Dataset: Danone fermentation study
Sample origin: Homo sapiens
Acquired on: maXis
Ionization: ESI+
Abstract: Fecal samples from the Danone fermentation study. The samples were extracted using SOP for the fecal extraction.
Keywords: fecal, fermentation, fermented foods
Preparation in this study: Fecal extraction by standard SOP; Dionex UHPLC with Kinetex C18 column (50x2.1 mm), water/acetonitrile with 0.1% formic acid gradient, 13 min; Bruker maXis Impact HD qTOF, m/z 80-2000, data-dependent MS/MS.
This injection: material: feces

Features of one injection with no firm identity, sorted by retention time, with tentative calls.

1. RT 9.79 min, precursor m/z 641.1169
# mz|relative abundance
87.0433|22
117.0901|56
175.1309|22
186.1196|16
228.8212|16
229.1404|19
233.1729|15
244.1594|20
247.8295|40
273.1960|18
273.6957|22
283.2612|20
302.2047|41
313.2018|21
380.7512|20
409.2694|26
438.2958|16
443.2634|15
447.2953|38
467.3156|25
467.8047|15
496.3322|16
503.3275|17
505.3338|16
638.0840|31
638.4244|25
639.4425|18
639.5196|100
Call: Best ion formula, uncertain: C30H25O16+. A better scan would help confirm this. Some main peaks are unassigned, so the spectrum may be mixed.

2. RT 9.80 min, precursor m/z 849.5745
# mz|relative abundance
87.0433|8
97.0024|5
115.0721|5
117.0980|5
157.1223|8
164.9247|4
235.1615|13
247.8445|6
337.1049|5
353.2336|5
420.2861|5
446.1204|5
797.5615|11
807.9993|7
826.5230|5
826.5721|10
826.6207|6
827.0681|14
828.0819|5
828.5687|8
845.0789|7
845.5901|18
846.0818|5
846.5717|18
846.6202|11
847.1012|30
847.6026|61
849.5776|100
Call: Small ions: 157.1223 C9H17O2+, 87.0433 C4H7O2+.

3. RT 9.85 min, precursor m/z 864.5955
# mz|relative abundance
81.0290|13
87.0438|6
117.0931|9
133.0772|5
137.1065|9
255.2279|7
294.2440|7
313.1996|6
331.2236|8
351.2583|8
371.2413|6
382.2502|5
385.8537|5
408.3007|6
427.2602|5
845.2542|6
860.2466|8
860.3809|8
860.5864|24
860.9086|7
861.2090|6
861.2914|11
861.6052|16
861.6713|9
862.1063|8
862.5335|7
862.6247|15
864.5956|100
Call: Small ions: 137.1065 C8H13N2+, 87.0438 C4H7O2+.

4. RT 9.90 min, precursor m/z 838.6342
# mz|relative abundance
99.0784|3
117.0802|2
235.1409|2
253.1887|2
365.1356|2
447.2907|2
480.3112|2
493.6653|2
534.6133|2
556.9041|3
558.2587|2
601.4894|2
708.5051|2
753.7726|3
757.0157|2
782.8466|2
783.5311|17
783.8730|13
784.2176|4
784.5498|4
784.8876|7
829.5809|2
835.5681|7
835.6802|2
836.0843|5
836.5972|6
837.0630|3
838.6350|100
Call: Composition C46H89NNaO10+; not identified further. This ion alone may not settle the call.

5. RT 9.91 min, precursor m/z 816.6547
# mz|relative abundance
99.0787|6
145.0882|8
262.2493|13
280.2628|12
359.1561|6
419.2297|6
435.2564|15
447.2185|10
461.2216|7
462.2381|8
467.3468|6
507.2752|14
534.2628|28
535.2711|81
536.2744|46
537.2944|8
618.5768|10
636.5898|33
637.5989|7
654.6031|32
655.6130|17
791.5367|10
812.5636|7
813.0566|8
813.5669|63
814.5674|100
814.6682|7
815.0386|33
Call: Composition C46H90NO10+; not identified further. Some main peaks are unassigned, so the spectrum may be mixed.

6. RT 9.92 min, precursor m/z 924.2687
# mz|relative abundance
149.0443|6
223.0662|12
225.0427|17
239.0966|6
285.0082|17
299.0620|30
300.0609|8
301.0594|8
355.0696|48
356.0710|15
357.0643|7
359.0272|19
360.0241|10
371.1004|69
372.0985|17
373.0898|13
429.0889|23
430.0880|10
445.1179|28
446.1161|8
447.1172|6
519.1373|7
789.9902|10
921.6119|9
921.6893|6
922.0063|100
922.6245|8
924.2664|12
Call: Likely siloxane background ion.

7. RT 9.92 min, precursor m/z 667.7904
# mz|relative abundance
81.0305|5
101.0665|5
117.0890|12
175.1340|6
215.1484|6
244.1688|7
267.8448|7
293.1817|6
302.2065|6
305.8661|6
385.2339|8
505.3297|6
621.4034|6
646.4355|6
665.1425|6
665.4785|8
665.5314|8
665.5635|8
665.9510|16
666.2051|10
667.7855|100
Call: Likely inorganic or metal-containing ion. A better scan would help confirm this.

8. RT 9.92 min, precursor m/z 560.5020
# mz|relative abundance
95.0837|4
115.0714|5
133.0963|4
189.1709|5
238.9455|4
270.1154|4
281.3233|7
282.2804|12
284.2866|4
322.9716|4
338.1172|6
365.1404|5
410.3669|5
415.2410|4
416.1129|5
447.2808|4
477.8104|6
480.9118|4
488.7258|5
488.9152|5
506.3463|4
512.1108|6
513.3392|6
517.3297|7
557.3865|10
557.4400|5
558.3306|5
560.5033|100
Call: Best ion formula, uncertain: C36H66NO3+. A better scan would help confirm this.

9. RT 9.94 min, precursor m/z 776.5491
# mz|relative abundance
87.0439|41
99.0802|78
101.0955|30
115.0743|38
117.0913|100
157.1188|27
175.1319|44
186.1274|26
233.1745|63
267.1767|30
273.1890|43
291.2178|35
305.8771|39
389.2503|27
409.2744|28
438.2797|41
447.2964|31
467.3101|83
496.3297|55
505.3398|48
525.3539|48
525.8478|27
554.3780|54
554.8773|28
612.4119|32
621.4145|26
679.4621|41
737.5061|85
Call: Small ions: 117.0913 C6H13O2+, 87.0439 C4H7O2+.

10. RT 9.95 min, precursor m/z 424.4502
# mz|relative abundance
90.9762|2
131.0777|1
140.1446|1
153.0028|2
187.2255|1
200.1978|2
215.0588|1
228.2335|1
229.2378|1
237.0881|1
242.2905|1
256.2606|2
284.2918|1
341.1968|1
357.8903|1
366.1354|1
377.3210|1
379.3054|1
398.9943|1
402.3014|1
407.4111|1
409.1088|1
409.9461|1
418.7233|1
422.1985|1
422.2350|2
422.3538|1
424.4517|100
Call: Best ion formula, uncertain: C28H58NO+. A better scan would help confirm this.

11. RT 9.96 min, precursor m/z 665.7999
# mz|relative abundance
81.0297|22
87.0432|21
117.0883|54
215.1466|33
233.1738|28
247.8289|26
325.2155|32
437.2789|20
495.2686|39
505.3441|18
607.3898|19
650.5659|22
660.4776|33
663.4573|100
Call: Likely inorganic or metal-containing ion. A better scan would help confirm this.

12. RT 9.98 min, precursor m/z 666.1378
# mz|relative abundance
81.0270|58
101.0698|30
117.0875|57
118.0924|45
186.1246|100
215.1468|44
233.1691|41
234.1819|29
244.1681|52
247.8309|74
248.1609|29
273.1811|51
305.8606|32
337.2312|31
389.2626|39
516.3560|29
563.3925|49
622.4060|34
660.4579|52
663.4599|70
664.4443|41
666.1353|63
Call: Likely inorganic or metal-containing ion. A better scan would help confirm this.

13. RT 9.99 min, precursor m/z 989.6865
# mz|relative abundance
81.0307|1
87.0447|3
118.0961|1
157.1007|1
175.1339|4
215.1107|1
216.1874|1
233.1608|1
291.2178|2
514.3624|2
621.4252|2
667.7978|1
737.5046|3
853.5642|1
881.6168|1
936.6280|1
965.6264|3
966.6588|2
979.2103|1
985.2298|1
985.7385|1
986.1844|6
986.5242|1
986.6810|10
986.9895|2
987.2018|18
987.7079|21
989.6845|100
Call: Small ions: 157.1007 C12H13+, 87.0447 C4H7O2+.

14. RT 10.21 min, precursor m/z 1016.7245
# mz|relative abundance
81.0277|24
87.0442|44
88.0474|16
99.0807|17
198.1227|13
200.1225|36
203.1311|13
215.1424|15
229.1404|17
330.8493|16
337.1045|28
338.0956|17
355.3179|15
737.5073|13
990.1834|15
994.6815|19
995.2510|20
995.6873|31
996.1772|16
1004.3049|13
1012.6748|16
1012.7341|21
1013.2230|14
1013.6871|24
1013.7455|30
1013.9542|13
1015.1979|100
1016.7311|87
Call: Small ions: 99.0807 C6H11O+, 87.0442 C4H7O2+.

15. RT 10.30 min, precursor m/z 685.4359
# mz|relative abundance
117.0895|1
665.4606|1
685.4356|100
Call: Best ion formula, uncertain: C42H63NaO4P+. This ion alone may not settle the call.

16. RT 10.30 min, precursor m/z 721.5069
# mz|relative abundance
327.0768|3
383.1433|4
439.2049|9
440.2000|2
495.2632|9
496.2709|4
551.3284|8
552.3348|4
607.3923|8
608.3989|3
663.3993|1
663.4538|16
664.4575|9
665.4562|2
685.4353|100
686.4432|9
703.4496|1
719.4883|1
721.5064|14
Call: Best ion formula, uncertain: C44H70N2O4P+. This ion alone may not settle the call. Some main peaks are unassigned, so the spectrum may be mixed.

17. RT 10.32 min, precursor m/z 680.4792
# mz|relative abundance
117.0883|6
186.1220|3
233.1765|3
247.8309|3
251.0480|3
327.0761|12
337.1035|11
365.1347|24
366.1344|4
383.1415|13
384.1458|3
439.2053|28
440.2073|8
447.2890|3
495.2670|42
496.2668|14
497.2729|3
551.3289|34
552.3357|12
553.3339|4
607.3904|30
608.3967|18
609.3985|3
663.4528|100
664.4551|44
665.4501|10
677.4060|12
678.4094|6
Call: [M+NH4]+ of C42H63O4P, probably Tris(2,4-di-tert-butylphenyl)phosphate, CC(C)(C)c1ccc(OP(=O)(Oc2ccc(C(C)(C)C)cc2C(C)(C)C)Oc2ccc(C(C)(C)C)cc2C(C)(C)C)c(C(C)(C)C)c1. Likely class: Organic phosphoric acids and derivatives.
Peak formulas, by exact mass: m/z 327.0761 C18H16O4P+ | m/z 383.1415 C22H24O4P+ | m/z 439.2053 C26H32O4P+ | m/z 495.2670 C30H40O4P+ | m/z 551.3289 C34H48O4P+ | m/z 552.3357 C34H49O4P+• | m/z 607.3904 C38H56O4P+ (loss of C4H11N) | m/z 608.3967 C38H57O4P+• | m/z 663.4528 C42H64O4P+ (loss of NH3)
Possible structures for C42H63O4P [M+NH4]+ (probability): Tris(2,4-di-tert-butylphenyl)phosphate, CC(C)(C)c1ccc(OP(=O)(Oc2ccc(C(C)(C)C)cc2C(C)(C)C)Oc2ccc(C(C)(C)C)cc2C(C)(C)C)c(C(C)(C)C)c1: 0.77 | something else: 0.23

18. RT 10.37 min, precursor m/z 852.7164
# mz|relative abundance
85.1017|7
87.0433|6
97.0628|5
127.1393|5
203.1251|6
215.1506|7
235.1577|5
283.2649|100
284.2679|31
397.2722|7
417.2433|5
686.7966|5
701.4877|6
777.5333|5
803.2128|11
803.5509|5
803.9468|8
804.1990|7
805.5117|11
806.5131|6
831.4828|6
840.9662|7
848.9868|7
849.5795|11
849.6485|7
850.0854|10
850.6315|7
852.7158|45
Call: Small ions: 87.0433 C4H7O2+, 85.1017 C6H13+.

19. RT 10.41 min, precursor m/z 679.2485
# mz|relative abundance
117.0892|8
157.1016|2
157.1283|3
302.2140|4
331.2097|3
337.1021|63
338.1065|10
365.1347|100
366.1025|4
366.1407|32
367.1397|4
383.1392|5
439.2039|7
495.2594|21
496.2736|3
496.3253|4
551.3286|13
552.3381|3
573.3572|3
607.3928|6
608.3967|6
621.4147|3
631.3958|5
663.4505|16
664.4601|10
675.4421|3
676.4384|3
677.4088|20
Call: Best ion formula, uncertain: C35H35N8O5S+. A better scan would help confirm this.
Possible structures for C35H34N8O5S [M+H]+ (probability): [C-]#[N+]C(=Cc1cc2c(s1)-c1ccc(N(C)CCOC(=O)NCc3ccc(COc4nc(N)nc5nc[nH]c45)cc3)cc1C2(C)C)C(=O)OC: 0.13 | COC(=O)C(C#N)=Cc1cc2c(s1)-c1ccc(N(C)CCOC(=O)NCc3ccc(COc4nc(N)nc5nc[nH]c45)cc3)cc1C2(C)C: 0.08 | something else: 0.79
